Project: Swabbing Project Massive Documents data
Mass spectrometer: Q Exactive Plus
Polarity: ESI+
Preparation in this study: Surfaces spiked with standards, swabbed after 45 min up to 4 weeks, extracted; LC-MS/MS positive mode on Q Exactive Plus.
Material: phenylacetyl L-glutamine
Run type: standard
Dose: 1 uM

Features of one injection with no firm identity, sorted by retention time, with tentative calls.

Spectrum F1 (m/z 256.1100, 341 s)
95.0860	999	C7H11+
81.0704	730	C6H9+
69.0706	704	C5H9+
67.0549	652	C5H7+
203.1794	528
97.1015	451	C7H13+
55.0550	412	C4H7+
221.1893	393
83.0861	379	C6H11+
109.1014	371	C8H13+
121.1013	243	C9H13+
107.0859	203	C8H11+
123.1170	181	C9H15+
93.0703	152	C7H9+
139.1119	151	C9H15O+
147.1168	147	C11H15+
133.1014	133	C10H13+
111.1171	130	C8H15+
239.2009	130
79.0549	128	C6H7+
137.1326	106	C10H17+
135.1169	100	C10H15+
Annotation: Ion formula probably C13H19ClNO2+. The call may need more than this one scan. (p = 0.55)

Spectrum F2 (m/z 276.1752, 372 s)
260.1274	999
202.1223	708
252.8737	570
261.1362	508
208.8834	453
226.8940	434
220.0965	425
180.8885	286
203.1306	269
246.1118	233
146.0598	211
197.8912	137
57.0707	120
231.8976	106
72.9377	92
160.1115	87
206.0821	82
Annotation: The ion is C20H22N+. A better scan would help confirm this.

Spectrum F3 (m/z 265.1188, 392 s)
99.0444	999	C5H7O2+
247.1313	924
95.0859	908	C7H11+
93.0704	783	C7H9+
81.0704	768	C6H9+
205.1223	659
123.0806	527	C8H11O+
121.1014	526	C9H13+
109.0650	521	C7H9O+
95.0496	509	C6H7O+
107.0857	503	C8H11+
137.0959	480	C9H13O+
67.0549	471	C5H7+
85.0652	460	C5H9O+
105.0699	441	C8H9+
207.1018	430	C12H15O3+
131.0857	420	C10H11+
119.0858	414	C9H11+
135.0810	409	C9H11O+
79.0548	402	C6H7+
189.0915	389	C12H13O2+
161.0958	377	C11H13O+
Annotation: The ion is C13H17N2O4+. A better scan would help confirm this. (p = 0.94)
